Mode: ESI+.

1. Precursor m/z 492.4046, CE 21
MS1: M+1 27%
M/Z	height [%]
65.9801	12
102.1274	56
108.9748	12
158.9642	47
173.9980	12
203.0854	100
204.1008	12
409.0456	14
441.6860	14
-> Tentative composition C30H54NO4+. A better scan would help confirm this. Retention 1493 s.

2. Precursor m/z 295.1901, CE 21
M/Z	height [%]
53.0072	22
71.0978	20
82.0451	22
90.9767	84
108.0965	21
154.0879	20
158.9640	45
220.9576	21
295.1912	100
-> Tentative composition C17H27O4+. Another ion of the same compound would help confirm this. Much of the strong signal is not assigned to this ion. The spectrum may be mixed. Retention 1473 s.

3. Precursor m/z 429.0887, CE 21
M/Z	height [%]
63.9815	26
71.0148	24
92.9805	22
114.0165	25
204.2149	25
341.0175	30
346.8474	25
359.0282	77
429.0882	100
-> Reads as siloxane background ion. A better scan would help confirm this. The spectrum may be mixed. Retention 1487 s.

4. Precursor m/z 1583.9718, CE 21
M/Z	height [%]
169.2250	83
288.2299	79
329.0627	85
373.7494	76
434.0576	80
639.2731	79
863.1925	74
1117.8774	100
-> Tentative composition C86H139N2O24+. Retention 1467 s.

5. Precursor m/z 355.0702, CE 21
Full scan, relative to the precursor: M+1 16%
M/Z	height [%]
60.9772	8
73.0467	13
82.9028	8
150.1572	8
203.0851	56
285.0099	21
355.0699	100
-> Reads as siloxane background ion. Retention 1466 s.

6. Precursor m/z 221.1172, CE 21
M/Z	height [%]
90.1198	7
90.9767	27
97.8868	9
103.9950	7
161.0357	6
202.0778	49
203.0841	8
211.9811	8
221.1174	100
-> Tentative composition C13H17O3+. May be an in-source fragment. The spectrum may be mixed. Retention 1465 s.

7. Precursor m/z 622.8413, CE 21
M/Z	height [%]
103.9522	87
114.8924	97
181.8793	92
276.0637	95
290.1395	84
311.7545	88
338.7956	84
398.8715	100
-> Reads as inorganic or metal-containing ion. Retention 1481 s.

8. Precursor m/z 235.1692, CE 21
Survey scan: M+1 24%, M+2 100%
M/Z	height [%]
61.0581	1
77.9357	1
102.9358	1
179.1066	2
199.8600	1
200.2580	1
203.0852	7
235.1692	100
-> Tentative composition C15H23O2+. A better scan would help confirm this. Retention 1484 s.

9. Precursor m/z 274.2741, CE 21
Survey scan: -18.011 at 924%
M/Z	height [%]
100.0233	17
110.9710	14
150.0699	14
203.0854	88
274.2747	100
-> Tentative composition C16H36NO2+. Much of the strong signal is not assigned to this ion. Retention 1472 s.

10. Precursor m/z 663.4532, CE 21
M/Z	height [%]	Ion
203.0854	100	C16H11+
324.7670	19
495.2667	23	C30H40O4P+
540.0754	17
607.3863	24
663.4569	34	C42H64O4P+ (precursor)
-> Tentative composition C42H64O4P+. A better scan would help confirm this. Retention 1484 s.
Chance of each structure for C42H63O4P [M+H]+: Tris(2,4-di-tert-butylphenyl)phosphate, CC(C)(C)c1ccc(OP(=O)(Oc2ccc(C(C)(C)C)cc2C(C)(C)C)Oc2ccc(C(C)(C)C)cc2C(C)(C)C)c(C(C)(C)C)c1 (0.31); none of these (0.69)

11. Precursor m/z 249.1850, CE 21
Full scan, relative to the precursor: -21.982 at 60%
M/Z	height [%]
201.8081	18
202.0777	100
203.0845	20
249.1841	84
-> Tentative composition C16H25O2+. Much of the strong signal is not assigned to this ion. Retention 1465 s.

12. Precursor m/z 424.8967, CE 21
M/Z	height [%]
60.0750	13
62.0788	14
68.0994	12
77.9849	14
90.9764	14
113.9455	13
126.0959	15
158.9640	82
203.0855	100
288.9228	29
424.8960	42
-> Reads as inorganic or metal-containing ion. A better scan would help confirm this. Retention 1493 s.

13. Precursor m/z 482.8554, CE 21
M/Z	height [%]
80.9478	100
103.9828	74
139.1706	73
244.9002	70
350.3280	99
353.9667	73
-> Reads as inorganic or metal-containing ion. Retention 1470 s.

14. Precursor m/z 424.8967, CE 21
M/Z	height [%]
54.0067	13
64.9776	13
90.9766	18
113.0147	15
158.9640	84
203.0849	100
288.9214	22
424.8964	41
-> Reads as inorganic or metal-containing ion. A better scan would help confirm this. Retention 1466 s.

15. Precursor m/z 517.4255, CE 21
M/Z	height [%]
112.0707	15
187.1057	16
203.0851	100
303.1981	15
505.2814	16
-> Ranked ion formulas (unconfirmed): C33H57O4+, score 0.42. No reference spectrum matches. Retention 1469 s.

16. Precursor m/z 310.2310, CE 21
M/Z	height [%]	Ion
55.6961	19
56.2295	24
79.0295	25	C4H3N2+
207.1859	52	C13H23N2+
310.2311	100	C17H32N3S+ (precursor)
-> Tentatively N,N'-dicyclohexylthiomorpholine-4-carboximidamide, C1CCC(N=C(NC2CCCCC2)N2CCSCC2)CC1 (C17H31N3S, [M+H]+). A better scan would help confirm this. Retention 1472 s.
Chance of each structure for C17H31N3S [M+H]+: N,N'-dicyclohexylthiomorpholine-4-carboximidamide, C1CCC(N=C(NC2CCCCC2)N2CCSCC2)CC1 (0.52); none of these (0.48)

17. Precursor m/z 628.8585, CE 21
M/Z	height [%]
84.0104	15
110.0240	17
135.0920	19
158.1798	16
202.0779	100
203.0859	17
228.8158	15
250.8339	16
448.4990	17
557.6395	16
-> Formula: undetermined. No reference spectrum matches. Retention 1476 s.

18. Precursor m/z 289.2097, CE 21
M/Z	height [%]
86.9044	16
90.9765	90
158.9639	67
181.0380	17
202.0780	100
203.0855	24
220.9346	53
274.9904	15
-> Reads as inorganic or metal-containing ion. A better scan would help confirm this. The spectrum may be mixed. Retention 1478 s.

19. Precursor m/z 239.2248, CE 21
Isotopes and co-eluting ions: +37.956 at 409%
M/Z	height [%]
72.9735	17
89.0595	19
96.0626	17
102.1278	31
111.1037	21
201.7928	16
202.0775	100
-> Formula: undetermined. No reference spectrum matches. Retention 1478 s.

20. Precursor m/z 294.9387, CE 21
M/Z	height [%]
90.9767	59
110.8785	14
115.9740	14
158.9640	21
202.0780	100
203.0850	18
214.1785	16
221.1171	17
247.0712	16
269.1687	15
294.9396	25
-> Reads as salt cluster ion (C4O4F6Na3+). Retention 1465 s.

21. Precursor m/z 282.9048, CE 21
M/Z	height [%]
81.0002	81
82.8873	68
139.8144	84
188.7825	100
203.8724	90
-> Reads as inorganic or metal-containing ion. The spectrum may be mixed. Retention 1487 s.

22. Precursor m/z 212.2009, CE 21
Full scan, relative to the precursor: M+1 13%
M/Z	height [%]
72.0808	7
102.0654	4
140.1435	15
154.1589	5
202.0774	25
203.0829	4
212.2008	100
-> Tentative composition C13H26NO+. Retention 1478 s.

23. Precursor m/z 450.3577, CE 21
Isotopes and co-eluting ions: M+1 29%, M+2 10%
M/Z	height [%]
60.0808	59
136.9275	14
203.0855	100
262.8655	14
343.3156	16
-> Tentative composition C27H48NO4+. Retention 1486 s.

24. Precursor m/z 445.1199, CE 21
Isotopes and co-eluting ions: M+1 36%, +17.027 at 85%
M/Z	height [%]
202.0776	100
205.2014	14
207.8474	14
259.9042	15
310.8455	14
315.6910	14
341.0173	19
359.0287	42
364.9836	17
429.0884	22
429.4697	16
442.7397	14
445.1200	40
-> Reads as siloxane background ion. A better scan would help confirm this. Retention 1464 s.

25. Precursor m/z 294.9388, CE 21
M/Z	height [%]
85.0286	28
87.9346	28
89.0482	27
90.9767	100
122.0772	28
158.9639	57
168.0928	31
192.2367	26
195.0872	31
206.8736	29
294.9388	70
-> Reads as salt cluster ion (C4O4F6Na3+). A better scan would help confirm this. Retention 1491 s.

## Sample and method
Sample origin: Homo sapiens; human cytomegalovirus
Instrument: Thermo Orbitrap Exploris 240
Study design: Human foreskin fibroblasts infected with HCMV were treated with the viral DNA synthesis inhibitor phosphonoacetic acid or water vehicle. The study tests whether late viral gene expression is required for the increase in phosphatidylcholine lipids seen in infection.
This injection: dose: 100 ug/mL; method: positive mode, reversed phase C18; treatment: HCMV infection with phosphonoacetic acid; time: 72 hours post infection; strain: primary human foreskin fibroblasts (HFF); material: cultured primary fibroblast cells
Dataset: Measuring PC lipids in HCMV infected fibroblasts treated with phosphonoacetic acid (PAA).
